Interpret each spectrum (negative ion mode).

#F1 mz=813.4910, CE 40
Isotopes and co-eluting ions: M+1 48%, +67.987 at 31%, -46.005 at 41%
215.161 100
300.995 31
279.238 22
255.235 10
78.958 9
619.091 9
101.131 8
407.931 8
Best ion formula, uncertain: C43H74O12P-. This ion alone may not settle the call. Much of the strong signal is not assigned to this ion. Elutes at 8.1 min.

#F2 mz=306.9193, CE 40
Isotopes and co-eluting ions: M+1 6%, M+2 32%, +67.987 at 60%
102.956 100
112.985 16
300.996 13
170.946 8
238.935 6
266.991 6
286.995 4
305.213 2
Reads as inorganic or metal-containing ion. Elutes at 8.2 min.

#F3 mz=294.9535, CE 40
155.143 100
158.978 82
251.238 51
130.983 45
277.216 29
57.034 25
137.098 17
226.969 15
Reads as inorganic or metal-containing ion. This scan alone may not settle the call. The spectrum may be mixed. Elutes at 8.2 min.

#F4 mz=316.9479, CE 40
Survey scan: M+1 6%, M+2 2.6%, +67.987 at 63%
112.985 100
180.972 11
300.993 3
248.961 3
Likely salt cluster ion: C5HO6F6Na2-. Elutes at 8.2 min.

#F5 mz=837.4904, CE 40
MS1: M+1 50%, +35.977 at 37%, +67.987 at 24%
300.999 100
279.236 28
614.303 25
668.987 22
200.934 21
Best ion formula, uncertain: C43H75NaO12P-. This ion alone may not settle the call. Elutes at 8.2 min.

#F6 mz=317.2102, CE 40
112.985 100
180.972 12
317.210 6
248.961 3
Best ion formula, uncertain: C18H30NaO3-. This ion alone may not settle the call. Much of the strong signal is not assigned to this ion. The spectrum may be mixed. Elutes at 8.2 min.

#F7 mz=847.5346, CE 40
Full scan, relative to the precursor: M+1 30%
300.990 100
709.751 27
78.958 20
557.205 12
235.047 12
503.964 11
Likely the lipid PI 35:2 (C44H81O13P, [M-H]-). This scan alone may not settle the call. Elutes at 8.2 min.
Fragment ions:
  78.958: O3P-

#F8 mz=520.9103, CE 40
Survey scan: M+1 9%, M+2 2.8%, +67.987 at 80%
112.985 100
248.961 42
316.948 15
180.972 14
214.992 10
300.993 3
Reads as inorganic or metal-containing ion. Elutes at 8.2 min.

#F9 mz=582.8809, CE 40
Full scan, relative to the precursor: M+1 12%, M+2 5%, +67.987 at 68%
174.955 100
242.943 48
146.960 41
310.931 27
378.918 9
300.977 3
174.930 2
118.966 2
Reads as inorganic or metal-containing ion. Elutes at 8.2 min.

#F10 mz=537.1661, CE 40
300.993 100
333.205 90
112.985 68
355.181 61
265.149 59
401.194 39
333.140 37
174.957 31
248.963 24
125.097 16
No confident match or formula. The spectrum may be mixed. Elutes at 8.1 min.

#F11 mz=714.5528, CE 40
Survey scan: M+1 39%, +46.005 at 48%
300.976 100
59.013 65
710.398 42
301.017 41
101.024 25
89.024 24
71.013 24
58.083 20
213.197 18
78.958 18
Best ion formula, uncertain: C40H76NO9-. Much of the strong signal is not assigned to this ion. Elutes at 8.2 min.

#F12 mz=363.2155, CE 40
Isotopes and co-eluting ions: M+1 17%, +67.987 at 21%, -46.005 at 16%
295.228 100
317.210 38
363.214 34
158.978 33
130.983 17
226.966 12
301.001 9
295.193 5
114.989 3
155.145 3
Composition C19H32NaO5-; not identified further. This ion alone may not settle the call. Elutes at 8.2 min.

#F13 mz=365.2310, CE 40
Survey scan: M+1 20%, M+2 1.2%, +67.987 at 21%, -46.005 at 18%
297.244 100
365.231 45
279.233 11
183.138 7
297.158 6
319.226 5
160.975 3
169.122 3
Composition C19H34NaO5-; not identified further. This ion alone may not settle the call. Elutes at 8.1 min.

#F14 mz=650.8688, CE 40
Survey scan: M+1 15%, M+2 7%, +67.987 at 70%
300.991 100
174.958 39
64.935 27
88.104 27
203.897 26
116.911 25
Reads as inorganic or metal-containing ion. This scan alone may not settle the call. Elutes at 8.1 min.

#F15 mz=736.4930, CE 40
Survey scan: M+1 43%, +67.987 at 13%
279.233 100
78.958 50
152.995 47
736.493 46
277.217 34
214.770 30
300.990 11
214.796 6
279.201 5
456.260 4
Composition C41H71NO8P-; not identified further. Elutes at 8.2 min.

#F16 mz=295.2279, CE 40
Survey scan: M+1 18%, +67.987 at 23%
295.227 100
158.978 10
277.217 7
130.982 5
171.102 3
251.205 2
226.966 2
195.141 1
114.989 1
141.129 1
Composition C18H31O3-; not identified further. Elutes at 8.1 min.

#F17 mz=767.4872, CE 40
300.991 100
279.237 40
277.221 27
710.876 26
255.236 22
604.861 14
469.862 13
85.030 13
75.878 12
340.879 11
Best ion formula, uncertain: C42H72O10P-. Much of the strong signal is not assigned to this ion. The spectrum may be mixed. Elutes at 8.2 min.

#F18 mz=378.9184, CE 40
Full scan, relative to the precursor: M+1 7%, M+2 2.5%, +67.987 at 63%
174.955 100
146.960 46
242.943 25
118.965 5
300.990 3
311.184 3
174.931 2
Reads as inorganic or metal-containing ion. Elutes at 8.2 min.

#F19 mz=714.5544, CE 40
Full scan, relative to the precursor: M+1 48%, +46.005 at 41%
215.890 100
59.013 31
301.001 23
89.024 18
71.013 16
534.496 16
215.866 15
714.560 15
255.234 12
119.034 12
Best ion formula, uncertain: C40H76NO9-. This scan alone may not settle the call. Elutes at 8.2 min.

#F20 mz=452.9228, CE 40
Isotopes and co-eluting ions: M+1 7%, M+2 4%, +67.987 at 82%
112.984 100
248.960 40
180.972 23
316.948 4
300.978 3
Reads as inorganic or metal-containing ion. Elutes at 8.2 min.

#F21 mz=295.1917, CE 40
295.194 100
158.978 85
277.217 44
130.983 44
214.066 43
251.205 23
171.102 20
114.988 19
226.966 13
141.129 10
No confident match or formula. The spectrum may be mixed. Elutes at 8.1 min.

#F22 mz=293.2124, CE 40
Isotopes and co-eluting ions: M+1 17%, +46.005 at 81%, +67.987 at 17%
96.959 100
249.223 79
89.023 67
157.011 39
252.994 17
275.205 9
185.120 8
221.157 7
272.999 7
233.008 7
No confident match or formula. Elutes at 8.1 min.

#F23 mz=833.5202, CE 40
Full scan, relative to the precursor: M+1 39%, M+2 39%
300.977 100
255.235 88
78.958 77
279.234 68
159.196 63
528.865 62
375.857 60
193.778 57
Best ion formula, uncertain: C43H78O13P-. Elutes at 8.1 min.

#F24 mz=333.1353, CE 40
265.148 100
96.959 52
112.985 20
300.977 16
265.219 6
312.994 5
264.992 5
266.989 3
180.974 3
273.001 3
Composition C13H26NaO6S-; not identified further. This ion alone may not settle the call. The spectrum may be mixed. Elutes at 8.2 min.

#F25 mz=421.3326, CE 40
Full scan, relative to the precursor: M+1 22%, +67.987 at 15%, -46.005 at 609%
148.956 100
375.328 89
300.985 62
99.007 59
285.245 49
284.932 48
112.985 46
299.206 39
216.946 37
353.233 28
Best ion formula, uncertain: C26H45O4-. This scan alone may not settle the call. Much of the strong signal is not assigned to this ion. Elutes at 8.2 min.

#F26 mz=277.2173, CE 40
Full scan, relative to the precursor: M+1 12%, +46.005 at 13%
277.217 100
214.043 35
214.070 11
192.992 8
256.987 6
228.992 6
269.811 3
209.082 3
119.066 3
Composition C18H29O2-; not identified further. Possibly formed in the source. Elutes at 8.2 min.

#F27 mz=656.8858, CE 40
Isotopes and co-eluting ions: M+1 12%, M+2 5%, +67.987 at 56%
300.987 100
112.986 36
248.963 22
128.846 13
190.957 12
Reads as inorganic or metal-containing ion. Elutes at 8.1 min.

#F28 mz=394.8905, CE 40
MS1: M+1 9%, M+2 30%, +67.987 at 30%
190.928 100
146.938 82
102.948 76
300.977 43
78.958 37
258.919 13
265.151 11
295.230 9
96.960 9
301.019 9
Reads as inorganic or metal-containing ion. Elutes at 8.2 min.

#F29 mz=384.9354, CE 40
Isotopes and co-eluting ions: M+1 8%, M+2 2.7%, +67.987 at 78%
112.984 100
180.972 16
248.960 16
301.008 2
Likely salt cluster ion: C6O6F9Na2-. Elutes at 8.2 min.

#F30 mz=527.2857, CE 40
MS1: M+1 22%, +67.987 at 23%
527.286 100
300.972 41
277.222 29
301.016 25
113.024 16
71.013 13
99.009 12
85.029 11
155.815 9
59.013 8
Unknown. Elutes at 8.2 min.

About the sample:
Source: Triticum aestivum
MS platform: Thermo Q Exactive HF-X Orbitrap
Preparation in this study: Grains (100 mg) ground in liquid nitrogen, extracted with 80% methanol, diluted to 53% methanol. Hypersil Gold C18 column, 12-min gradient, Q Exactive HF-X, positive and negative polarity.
Sample metadata: strain: Zhoumai 22; material: grain; extract: 80% methanol; method: negative polarity, C18; chromatography: Reversed phase; Thermo Hypersil GOLD C18 (100 x 2.1mm, 1.9um)
Dataset: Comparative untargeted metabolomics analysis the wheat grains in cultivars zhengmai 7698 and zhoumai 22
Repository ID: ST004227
